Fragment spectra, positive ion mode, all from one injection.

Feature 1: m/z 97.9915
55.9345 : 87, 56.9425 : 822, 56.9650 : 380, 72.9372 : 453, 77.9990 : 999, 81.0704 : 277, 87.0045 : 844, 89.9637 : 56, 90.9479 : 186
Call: Probably not a sample metabolite as such: magnesium adduct ion, MgC2H4NS+. This scan alone may not settle the call. (p = 0.89) The spectrum may be mixed. Elutes at 24.1 min. CE 30.

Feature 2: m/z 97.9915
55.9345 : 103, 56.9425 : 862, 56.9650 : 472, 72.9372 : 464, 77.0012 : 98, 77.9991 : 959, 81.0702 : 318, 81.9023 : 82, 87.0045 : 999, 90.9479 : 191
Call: Likely inorganic or metal-containing ion. (p = 0.80) The spectrum may be mixed. Elutes at 24.1 min. CE 30.

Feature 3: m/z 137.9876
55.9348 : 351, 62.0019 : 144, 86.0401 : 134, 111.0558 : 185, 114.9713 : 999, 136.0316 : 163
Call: Likely inorganic or metal-containing ion. (p = 0.80). Elutes at 24.1 min. CE 30.

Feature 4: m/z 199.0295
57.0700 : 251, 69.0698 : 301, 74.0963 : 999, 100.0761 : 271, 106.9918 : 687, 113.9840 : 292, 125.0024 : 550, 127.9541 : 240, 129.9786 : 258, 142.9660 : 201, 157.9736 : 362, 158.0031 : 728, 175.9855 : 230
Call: No confident match or formula. The spectrum may be mixed. Elutes at 24.1 min. CE 30.

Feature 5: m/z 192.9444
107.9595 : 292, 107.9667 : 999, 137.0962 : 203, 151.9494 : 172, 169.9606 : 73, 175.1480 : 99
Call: Likely inorganic or metal-containing ion. This scan alone may not settle the call. (p = 0.78). Elutes at 24.0 min. CE 30.

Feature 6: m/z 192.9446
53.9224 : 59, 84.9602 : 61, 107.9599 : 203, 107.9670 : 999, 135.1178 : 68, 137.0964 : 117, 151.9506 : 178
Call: Likely inorganic or metal-containing ion. This scan alone may not settle the call. (p = 0.78). Elutes at 24.1 min. CE 30.

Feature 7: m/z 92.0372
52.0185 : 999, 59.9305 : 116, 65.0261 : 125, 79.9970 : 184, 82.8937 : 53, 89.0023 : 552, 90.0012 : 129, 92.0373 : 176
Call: Precursor loses HCN to 65.0261. By mass alone: 52.0185 C3H2N+. Elutes at 24.1 min. CE 30.

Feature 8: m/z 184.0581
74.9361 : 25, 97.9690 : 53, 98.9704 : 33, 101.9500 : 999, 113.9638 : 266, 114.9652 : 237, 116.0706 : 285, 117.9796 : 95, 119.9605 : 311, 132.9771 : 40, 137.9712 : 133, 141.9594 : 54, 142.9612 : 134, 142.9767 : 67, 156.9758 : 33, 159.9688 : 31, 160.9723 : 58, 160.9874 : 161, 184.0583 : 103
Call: Likely inorganic or metal-containing ion. (p = 0.80) The spectrum may be mixed. Elutes at 24.1 min. CE 30.

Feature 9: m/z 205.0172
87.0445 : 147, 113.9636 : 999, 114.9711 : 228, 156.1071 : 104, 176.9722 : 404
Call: Likely inorganic or metal-containing ion. (p = 0.80). Elutes at 24.1 min. CE 30.

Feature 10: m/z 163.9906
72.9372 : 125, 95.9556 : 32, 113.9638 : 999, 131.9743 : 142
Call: Likely inorganic or metal-containing ion. This scan alone may not settle the call. (p = 0.78). Elutes at 24.1 min. CE 30.

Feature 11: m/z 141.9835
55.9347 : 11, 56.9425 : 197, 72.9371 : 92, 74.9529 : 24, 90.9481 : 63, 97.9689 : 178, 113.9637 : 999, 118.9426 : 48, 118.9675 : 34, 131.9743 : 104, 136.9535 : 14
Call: Likely inorganic or metal-containing ion. (p = 0.80) The spectrum may be mixed. Elutes at 24.1 min. CE 30.

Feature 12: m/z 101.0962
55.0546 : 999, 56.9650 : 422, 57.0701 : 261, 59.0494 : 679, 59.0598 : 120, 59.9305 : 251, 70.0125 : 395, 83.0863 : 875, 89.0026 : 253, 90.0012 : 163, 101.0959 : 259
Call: Ion C6H13O+, likely [M+H]+ of C6H12O; structure open. (p = 0.90) The spectrum may be mixed. Elutes at 24.1 min. CE 30.
Structure candidates for C6H12O [M+H]+, most likely first: Methyl isobutyl ketone, CC(=O)CC(C)C, p=0.34 | 3-Hexen-1-ol, CCC=CCCO, p=0.03 | Ethyl isopropyl ketone, CCC(=O)C(C)C, p=0.03 | other, p=0.60
Peak formulas, by exact mass: 55.0546 C4H7+ (C2H6O lost) | 57.0701 C4H9+ (C2H4O lost) | 59.0494 C3H7O+ (C3H6 lost) | 83.0863 C6H11+ (H2O lost) | 101.0959 precursor

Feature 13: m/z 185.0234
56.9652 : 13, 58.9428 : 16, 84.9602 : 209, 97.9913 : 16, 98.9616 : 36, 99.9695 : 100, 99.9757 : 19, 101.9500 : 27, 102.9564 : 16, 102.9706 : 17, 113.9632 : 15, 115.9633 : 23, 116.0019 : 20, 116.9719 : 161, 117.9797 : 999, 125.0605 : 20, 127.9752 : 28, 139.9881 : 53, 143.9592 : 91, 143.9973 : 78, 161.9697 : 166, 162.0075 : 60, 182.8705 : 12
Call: Likely inorganic or metal-containing ion. (p = 0.80) The spectrum may be mixed. Elutes at 24.1 min. CE 30.

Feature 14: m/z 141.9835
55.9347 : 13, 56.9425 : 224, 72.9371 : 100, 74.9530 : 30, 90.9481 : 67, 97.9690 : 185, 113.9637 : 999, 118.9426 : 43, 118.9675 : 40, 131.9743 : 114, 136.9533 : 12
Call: Likely inorganic or metal-containing ion. (p = 0.80) The spectrum may be mixed. Elutes at 24.1 min. CE 30.

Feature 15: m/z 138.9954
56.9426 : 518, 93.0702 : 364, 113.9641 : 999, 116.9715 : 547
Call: Likely inorganic or metal-containing ion. (p = 0.65). Elutes at 24.1 min. CE 30.

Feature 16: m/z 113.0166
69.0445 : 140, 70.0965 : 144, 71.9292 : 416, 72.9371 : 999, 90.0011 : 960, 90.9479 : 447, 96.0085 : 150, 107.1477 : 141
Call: Unassigned. The spectrum may be mixed. Elutes at 24.1 min. CE 30.

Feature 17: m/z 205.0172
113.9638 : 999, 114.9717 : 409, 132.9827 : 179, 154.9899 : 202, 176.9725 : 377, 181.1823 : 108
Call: Likely inorganic or metal-containing ion. (p = 0.80). Elutes at 24.1 min. CE 30.

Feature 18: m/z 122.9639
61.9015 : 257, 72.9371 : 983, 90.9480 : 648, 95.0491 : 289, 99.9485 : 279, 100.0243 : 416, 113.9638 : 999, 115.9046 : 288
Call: Likely inorganic or metal-containing ion. (p = 0.80) The spectrum may be mixed. Elutes at 24.1 min. CE 30.

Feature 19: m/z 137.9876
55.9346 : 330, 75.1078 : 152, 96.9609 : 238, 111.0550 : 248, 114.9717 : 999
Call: Likely inorganic or metal-containing ion. (p = 0.80). Elutes at 24.1 min. CE 30.

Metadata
Acquired on: Thermo Q Exactive Orbitrap
Run type: pooled QC
Sample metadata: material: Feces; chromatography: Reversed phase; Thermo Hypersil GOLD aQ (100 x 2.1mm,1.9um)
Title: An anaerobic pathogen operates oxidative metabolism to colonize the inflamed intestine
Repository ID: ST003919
